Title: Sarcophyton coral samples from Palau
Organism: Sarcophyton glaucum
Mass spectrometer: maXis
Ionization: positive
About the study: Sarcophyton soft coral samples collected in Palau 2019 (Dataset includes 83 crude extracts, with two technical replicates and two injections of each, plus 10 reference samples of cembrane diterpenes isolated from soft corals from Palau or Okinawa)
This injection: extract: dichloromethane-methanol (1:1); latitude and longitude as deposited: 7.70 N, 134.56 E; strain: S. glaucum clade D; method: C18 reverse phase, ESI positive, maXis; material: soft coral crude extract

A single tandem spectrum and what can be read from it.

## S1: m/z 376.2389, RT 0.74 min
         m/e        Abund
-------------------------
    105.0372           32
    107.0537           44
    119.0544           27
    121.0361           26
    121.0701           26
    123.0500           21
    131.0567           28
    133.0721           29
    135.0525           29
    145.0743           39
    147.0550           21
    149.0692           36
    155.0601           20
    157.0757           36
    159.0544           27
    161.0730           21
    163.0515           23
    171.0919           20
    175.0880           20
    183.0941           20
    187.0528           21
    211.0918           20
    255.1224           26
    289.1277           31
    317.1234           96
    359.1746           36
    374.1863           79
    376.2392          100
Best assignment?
Small ions: 171.0919 C11H11N2+, 157.0757 C10H9N2+.
